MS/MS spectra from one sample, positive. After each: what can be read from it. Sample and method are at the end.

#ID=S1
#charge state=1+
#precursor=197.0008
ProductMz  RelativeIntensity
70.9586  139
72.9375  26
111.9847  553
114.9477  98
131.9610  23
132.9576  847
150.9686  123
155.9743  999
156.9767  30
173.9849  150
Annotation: Reads as inorganic or metal-containing ion. (p = 0.80).

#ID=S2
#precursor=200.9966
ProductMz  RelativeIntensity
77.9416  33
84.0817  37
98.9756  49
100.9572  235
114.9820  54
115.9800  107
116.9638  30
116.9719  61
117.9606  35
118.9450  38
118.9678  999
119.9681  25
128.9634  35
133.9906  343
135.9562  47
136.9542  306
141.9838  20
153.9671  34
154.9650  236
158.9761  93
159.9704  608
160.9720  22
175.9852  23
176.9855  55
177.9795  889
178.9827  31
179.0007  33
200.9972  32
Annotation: Reads as inorganic or metal-containing ion. (p = 0.80).

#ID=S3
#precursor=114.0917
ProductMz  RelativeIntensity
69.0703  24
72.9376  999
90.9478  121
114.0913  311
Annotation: Best ion formula, uncertain: C6H12NO+. Some main peaks are unassigned, so the spectrum may be mixed.

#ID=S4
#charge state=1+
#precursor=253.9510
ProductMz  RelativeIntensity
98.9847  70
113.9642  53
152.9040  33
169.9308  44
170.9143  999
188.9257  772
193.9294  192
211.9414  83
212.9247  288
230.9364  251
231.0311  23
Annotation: Reads as inorganic or metal-containing ion. (p = 0.80).

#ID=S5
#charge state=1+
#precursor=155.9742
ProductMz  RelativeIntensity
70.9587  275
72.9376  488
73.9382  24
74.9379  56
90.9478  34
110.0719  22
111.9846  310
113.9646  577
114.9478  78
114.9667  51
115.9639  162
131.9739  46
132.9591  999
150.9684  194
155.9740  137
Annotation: Reads as inorganic or metal-containing ion. (p = 0.80).

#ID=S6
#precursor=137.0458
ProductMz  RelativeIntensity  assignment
81.0707  22
94.0406  70  C4H4N3+
95.0855  20
109.0649  12
110.0349  30  C4H4N3O+
119.0359  127  C5H3N4+
137.0458  999  precursor
Annotation: [M+H]+ of C5H4N4O; best candidate, uncertain: Hypoxanthine, Oc1ncnc2nc[nH]c12. Class: Imidazopyrimidines. (p = 0.67).
Structure candidates for C5H4N4O [M+H]+, most likely first: Hypoxanthine, Oc1ncnc2nc[nH]c12 (0.67); Allopurinol, Oc1ncnc2n[nH]cc12 (0.07); something else (0.26)

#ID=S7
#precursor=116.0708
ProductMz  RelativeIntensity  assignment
57.9355  32
67.9359  29
70.0657  999  C4H8N+ pyrrolinium (proline/pyrrolidine immonium)
71.0690  28
72.0452  29
74.0968  49
74.9379  708
75.0264  115
88.0765  20
92.9486  99
93.0371  72
100.0765  34
116.0711  319  precursor
Annotation: Likely Proline, O=C(O)C1CCCN1 (C5H9NO2, [M+H]+). (p = 0.77).
Structure candidates for C5H9NO2 [M+H]+, most likely first: Proline, O=C(O)C1CCCN1 (0.77); something else (0.23)

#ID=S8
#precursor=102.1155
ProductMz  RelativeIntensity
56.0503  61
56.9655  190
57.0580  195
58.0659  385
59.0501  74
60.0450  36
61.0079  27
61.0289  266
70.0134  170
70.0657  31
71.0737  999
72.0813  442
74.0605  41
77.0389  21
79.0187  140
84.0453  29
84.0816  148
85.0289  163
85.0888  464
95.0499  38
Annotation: Mass differences fit NH3 to 85.0888, CH5N to 71.0737, C2H7N to 57.0580. Fragments with one fitting formula: 72.0813 C4H10N+. Formula: undetermined. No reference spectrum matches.

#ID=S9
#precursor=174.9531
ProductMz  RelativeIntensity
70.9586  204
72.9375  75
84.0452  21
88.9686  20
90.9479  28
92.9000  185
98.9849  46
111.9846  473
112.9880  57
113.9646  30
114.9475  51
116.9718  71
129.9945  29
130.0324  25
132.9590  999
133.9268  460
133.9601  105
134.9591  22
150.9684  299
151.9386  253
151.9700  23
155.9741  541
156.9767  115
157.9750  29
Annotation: Reads as inorganic or metal-containing ion. (p = 0.80).

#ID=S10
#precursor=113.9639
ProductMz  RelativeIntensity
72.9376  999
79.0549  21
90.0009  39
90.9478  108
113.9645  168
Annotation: Reads as inorganic or metal-containing ion. (p = 0.80).

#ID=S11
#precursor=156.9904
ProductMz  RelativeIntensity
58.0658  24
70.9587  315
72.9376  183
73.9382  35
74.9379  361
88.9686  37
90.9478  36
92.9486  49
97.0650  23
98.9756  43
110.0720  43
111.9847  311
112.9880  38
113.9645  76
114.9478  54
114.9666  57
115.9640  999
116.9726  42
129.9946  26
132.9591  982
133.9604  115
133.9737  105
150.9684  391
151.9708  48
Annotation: Reads as inorganic or metal-containing ion. (p = 0.80).

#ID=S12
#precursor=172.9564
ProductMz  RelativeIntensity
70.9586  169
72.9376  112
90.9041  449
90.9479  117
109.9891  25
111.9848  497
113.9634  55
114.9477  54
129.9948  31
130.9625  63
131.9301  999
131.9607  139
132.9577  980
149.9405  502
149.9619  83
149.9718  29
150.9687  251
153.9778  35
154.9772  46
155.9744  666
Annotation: Reads as inorganic or metal-containing ion. (p = 0.80).

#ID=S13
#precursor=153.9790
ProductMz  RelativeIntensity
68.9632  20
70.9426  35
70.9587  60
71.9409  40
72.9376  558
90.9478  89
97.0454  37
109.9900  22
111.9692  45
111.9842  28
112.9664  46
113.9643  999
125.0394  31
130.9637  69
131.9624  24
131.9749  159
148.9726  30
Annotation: Reads as inorganic or metal-containing ion. (p = 0.80).

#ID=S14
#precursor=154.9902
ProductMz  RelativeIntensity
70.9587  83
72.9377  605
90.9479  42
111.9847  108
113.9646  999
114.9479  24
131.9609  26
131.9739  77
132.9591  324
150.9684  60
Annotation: Reads as inorganic or metal-containing ion. (p = 0.80).

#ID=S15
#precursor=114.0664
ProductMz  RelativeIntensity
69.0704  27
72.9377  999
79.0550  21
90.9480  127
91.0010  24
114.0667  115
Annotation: Best ion formula, uncertain: C4H8N3O+. Some main peaks are unassigned, so the spectrum may be mixed.

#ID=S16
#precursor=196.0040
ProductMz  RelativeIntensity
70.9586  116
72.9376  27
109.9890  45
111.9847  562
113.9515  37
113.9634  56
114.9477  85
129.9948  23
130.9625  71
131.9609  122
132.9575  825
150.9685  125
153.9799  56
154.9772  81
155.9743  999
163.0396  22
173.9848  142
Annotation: Reads as inorganic or metal-containing ion. (p = 0.80).

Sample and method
Species named by the depositors: Rattus norvegicus
Mass spectrometer: Thermo Q Exactive HF-X Orbitrap
Method: positive ion mode, reversed phase HSS T3
Sample: chromatography: Reversed phase; ACQUITY UPLC HSS T3 (100 x 2.1mm,1.8um); material: Rat H9C2 cell line
Title: The metabolic effects of succinylation and desuccinylation of HADHB at lysine 292
Repository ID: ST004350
